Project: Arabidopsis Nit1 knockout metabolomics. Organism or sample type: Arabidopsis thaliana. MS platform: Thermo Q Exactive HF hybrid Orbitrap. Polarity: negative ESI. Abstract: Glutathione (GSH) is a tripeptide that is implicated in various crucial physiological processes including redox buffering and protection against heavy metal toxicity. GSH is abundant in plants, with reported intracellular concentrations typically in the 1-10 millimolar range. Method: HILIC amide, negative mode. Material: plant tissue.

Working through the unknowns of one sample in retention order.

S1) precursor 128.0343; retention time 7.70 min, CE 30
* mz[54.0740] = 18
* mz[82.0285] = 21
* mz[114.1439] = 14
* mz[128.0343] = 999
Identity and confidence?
Ion formula C5H6NO3-; adduct and structure open. A better scan would help confirm this.

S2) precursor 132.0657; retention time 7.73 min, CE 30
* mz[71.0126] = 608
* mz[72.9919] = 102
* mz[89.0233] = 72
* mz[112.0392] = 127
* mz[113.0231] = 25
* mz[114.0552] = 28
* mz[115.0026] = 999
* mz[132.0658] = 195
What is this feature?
Tentative composition C5H10NO3-.

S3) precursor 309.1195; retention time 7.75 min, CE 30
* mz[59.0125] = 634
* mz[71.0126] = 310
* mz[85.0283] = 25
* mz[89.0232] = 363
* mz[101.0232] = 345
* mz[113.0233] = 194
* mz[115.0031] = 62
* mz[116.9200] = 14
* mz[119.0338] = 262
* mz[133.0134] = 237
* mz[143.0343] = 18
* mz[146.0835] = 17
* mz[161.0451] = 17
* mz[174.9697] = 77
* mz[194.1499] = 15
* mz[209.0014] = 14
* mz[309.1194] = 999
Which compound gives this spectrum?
Formula candidates: C12H21O9- (score 0.85, explains 86%); C13H17N4O5- (score 0.09, explains 88%). The first would be C12H22O9 as [M-H]-. If C12H21O9-: fragment formulas: 133.0134 C4H5O5-, 119.0338 C4H7O4-, 115.0031 C4H3O4-, 113.0233 C5H5O3-, 101.0232 C4H5O3-, 89.0232 C3H5O3-, 71.0126 C3H3O2-, 59.0125 C2H3O2-. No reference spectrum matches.

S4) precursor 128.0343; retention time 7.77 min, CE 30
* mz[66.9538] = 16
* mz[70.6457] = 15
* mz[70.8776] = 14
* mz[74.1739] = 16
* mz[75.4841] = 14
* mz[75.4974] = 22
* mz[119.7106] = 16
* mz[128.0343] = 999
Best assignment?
Ion formula C5H6NO3-; adduct and structure open. A better scan would help confirm this.

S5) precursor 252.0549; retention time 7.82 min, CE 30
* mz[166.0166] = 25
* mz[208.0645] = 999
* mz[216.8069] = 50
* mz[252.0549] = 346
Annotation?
Reads as calcium adduct ion (CaC10H14NO4-). Estimated probability 0.62.

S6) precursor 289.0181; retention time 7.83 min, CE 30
* mz[71.0126] = 30
* mz[115.0026] = 162 (C4H3O4- (C6H6O6 lost))
* mz[133.0133] = 999 (C4H5O5- (C6H4O5 lost))
* mz[199.0609] = 29
* mz[217.0075] = 25
* mz[289.0184] = 33 (C10H9O10- (precursor))
What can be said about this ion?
Tentative composition C10H9O10-. Estimated probability 0.56.
Ranked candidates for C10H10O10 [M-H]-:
- 0.10 O=CCC1(O)CC(=O)OC(C(=O)O)CC(=O)OOC1=O
- 0.04 1,4,7,10,13-pentaoxacyclopentadecane-2,5,8,11,14-pentone, O=C1COC(=O)COC(=O)COC(=O)COC(=O)CO1
- 0.86 not listed

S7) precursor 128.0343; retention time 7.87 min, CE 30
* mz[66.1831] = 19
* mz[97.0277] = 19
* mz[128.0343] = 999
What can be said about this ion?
Tentative composition C5H6NO3-. A better scan would help confirm this.

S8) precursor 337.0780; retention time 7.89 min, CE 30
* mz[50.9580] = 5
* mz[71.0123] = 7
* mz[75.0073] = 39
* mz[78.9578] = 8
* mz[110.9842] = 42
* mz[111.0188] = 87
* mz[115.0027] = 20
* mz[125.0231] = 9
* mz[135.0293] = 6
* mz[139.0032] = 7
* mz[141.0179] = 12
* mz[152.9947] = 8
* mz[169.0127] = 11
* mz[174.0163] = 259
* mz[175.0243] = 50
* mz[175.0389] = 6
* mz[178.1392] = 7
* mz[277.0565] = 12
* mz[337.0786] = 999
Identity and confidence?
Losses from the precursor: C6H10O5 to 175.0243. By mass alone: 115.0027 C4H3O4-, 75.0073 C2H3O3-. Formula candidates: C11H18N2O8P- (score 0.22, explains 92%). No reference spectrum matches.

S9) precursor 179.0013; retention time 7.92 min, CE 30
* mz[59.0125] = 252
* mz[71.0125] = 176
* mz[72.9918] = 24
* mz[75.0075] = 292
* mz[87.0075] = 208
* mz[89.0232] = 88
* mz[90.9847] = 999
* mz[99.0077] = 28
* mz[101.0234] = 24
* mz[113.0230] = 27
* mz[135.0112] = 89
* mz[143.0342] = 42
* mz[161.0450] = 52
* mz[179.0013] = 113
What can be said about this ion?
Formula candidates: C5H7O5S- (score 0.93, explains 91%). The first would be C5H8O5S as [M-H]-. If C5H7O5S-: peaks explained: 135.0112 C4H7O3S-, 90.9847 C2H3O2S-, 89.0232 C3H5O3-, 87.0075 C3H3O3-, 75.0075 C2H3O3-, 71.0125 C3H3O2-, 59.0125 C2H3O2-. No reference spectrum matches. The spectrum may be mixed.

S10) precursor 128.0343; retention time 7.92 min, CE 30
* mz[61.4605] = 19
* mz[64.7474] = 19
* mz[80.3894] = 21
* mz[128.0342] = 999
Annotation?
Tentative composition C5H6NO3-. A better scan would help confirm this.

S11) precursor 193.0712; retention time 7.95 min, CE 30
* mz[59.0125] = 155 (C2H3O2- (C5H10O4 lost))
* mz[61.9870] = 16
* mz[69.0333] = 203 (C4H5O- (C3H8O5 lost))
* mz[71.0123] = 12
* mz[72.9918] = 32 (C2HO3- (C5H12O3 lost))
* mz[73.0280] = 37 (C3H5O2- (C4H8O4 lost))
* mz[75.0074] = 49 (C2H3O3- (C5H10O3 lost))
* mz[83.0489] = 14
* mz[85.0282] = 59 (C4H5O2- (C3H8O4 lost))
* mz[94.9795] = 54
* mz[97.0283] = 10
* mz[101.0596] = 9
* mz[105.0182] = 41 (C3H5O4- (C4H8O2 lost))
* mz[115.0390] = 194 (C5H7O3- (C2H6O3 lost))
* mz[129.0037] = 8
* mz[131.0701] = 10
* mz[133.0135] = 10
* mz[135.0292] = 17 (C4H7O5- (C3H6O lost))
* mz[174.9697] = 9
* mz[175.0605] = 403 (C7H11O5- (H2O lost))
* mz[193.0713] = 999 (C7H13O6- (precursor))
Which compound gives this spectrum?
Tentative composition C7H13O6-. Estimated probability 0.70.
Ranked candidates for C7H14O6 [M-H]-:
- 0.28 2,4,6,7-tetrahydroxyheptanoic acid, O=C(O)C(O)CC(O)CC(O)CO
- 0.09 3,5,6,7-tetrahydroxyheptanoic acid, O=C(O)CC(O)CC(O)C(O)CO
- 0.08 4,5,6,7-tetrahydroxyheptanoic acid, O=C(O)CCC(O)C(O)C(O)CO
- 0.06 2,5,6,7-tetrahydroxyheptanoic acid, O=C(O)C(O)CCC(O)C(O)CO
- 0.03 2,3,4,6-tetrahydroxy-5-methylhexanoic acid, CC(CO)C(O)C(O)C(O)C(=O)O
- 0.46 not listed

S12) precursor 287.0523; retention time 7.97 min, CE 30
* mz[111.0189] = 999 (C4H3N2O2- (C6H8O6 lost))
Annotation?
Tentative composition C10H11N2O8-. Estimated probability 0.76.

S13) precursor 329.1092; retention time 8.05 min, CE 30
* mz[59.0125] = 223 (C2H3O2-)
* mz[71.0126] = 224 (C3H3O2-)
* mz[73.0281] = 41 (C3H5O2-)
* mz[85.0284] = 37
* mz[89.0232] = 249 (C3H5O3-)
* mz[101.0233] = 238 (C4H5O3-)
* mz[113.0233] = 131 (C5H5O3-)
* mz[119.0339] = 112 (C4H7O4-)
* mz[121.0496] = 188 (C4H9O4-)
* mz[143.0342] = 44 (C6H7O4- (C5H14O7 lost))
* mz[161.0448] = 154 (C6H9O5- (C5H12O6 lost))
* mz[179.0555] = 82 (C6H11O6- (C5H10O5 lost))
* mz[283.1037] = 999
Annotation?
Ion formula C11H21O11-; adduct and structure open. Estimated probability 1.00.

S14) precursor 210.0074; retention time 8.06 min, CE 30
* mz[57.0333] = 21
* mz[58.0367] = 20
* mz[59.0126] = 30
* mz[85.0284] = 72 (C4H5O2- (CH3NO4S lost))
* mz[86.0316] = 86
* mz[87.0075] = 36
* mz[88.0109] = 26
* mz[96.9589] = 999 (HO4S- (C5H7NO2 lost))
* mz[122.9747] = 50 (C2H3O4S- (C3H5NO2 lost))
* mz[129.0183] = 36
* mz[130.0217] = 93
* mz[130.0499] = 194 (C5H8NO3- (SO3 lost))
* mz[160.0329] = 24
* mz[210.0075] = 729 (C5H8NO6S- (precursor))
Best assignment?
C5H8NO6S-; most likely C5H9NO6S as [M-H]-. No structure assigned. Estimated probability 0.72. The spectrum may be mixed.

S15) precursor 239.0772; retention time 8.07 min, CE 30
* mz[58.9947] = 548
* mz[59.0125] = 999 (C2H3O2- (C6H12O6 lost))
* mz[71.0126] = 763 (C3H3O2- (C5H12O6 lost))
* mz[73.0105] = 210
* mz[73.0282] = 43 (C3H5O2- (C5H10O6 lost))
* mz[74.9897] = 395
* mz[87.0075] = 159 (C3H3O3- (C5H12O5 lost))
* mz[89.0232] = 904 (C3H5O3- (C5H10O5 lost))
* mz[101.0233] = 638 (C4H5O3- (C4H10O5 lost))
* mz[113.0231] = 180 (C5H5O3- (C3H10O5 lost))
* mz[119.0339] = 139 (C4H7O4- (C4H8O4 lost))
* mz[131.0339] = 74 (C5H7O4- (C3H8O4 lost))
* mz[133.0319] = 155
* mz[136.0163] = 42
* mz[136.9906] = 585
* mz[149.0449] = 247 (C5H9O5- (C3H6O3 lost))
* mz[151.0223] = 57 (C4H7O6- (C4H8O2 lost))
* mz[151.0426] = 512
* mz[154.9949] = 36
* mz[167.0354] = 46
* mz[221.0476] = 34
What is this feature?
C8H15O8-; most likely C8H16O8 as [M-H]-. No structure assigned. Estimated probability 0.72.
Ranked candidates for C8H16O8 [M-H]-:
- 0.06 glycero-galacto-Octulose, OCC(O)C1OC(O)(CO)C(O)C(O)C1O
- 0.05 OCC(O)C(O)C1OC(O)(CO)C(O)C1O
- 0.89 not listed

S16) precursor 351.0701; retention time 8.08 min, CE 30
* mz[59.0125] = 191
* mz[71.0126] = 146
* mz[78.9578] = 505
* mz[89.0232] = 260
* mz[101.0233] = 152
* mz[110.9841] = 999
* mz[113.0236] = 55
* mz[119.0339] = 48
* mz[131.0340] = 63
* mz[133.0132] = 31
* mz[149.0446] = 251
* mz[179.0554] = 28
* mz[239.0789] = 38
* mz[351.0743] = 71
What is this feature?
Formula candidates: C9H20O12P- (score 0.65, explains 96%); C10H16N4O8P- (score 0.35, explains 100%). The first would be C9H21O12P as [M-H]-. If C9H20O12P-: main product ions: 149.0446 C5H9O5-, 131.0340 C5H7O4-, 119.0339 C4H7O4-, 113.0236 C5H5O3-, 110.9841 CH4O4P-, 101.0233 C4H5O3-, 89.0232 C3H5O3-, 78.9578 O3P-, 71.0126 C3H3O2-, 59.0125 C2H3O2-. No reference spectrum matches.

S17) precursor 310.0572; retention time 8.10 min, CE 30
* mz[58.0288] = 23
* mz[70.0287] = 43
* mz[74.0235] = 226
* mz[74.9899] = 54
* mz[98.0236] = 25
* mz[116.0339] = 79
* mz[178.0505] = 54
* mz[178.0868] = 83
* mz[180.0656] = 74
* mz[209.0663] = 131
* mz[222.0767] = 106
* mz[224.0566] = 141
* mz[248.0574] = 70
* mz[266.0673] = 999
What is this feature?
C13H12NO8-; most likely C13H13NO8 as [M-H]-. No structure assigned.

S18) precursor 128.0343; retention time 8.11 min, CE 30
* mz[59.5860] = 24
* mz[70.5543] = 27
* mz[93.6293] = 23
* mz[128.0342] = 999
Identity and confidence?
Tentative composition C5H6NO3-. A better scan would help confirm this.

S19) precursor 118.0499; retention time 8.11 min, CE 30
* mz[72.0078] = 481 (C2H2NO2- (C2H6O lost))
* mz[74.0235] = 999 (C2H4NO2- (C2H4O lost))
* mz[118.0499] = 187 (C4H8NO3- (precursor))
Which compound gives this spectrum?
Ion formula C4H8NO3-; adduct and structure open. Likely class: Carboxylic acids and derivatives. Estimated probability 1.00.

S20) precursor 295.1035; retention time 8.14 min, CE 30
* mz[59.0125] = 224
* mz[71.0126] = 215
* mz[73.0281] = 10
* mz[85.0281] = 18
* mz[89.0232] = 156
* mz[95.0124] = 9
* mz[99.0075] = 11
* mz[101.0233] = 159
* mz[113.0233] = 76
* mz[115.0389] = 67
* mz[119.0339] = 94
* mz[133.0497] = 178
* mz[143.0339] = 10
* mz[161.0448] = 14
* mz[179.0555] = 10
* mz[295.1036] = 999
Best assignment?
Losses from the precursor: C6H10O5 to 133.0497, C6H12O6 to 115.0389. By mass alone: 115.0389 C5H7O3-, 113.0233 C5H5O3-, 101.0233 C4H5O3-, 89.0232 C3H5O3-, 71.0126 C3H3O2-, 59.0125 C2H3O2-. Often a marker: 113.0233 (hexuronic acid or hexose fragment), 89.0232 (lactate); isomers are possible. Formula candidates: C12H15N4O5- (score 0.08, explains 100%). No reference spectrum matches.

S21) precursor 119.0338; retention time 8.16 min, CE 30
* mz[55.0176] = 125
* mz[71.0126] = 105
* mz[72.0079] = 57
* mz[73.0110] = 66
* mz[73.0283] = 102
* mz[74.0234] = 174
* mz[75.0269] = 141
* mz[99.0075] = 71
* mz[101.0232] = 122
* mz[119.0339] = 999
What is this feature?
Ion formula C4H7O4-; adduct and structure open.

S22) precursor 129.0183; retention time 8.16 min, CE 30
* mz[57.0332] = 999 (C3H5O- (C2O3 lost))
* mz[67.0177] = 886 (C4H3O- (CH2O3 lost))
* mz[73.0335] = 535
Annotation?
Ion formula C5H5O4-; adduct and structure open. A better scan would help confirm this. Estimated probability 0.94.
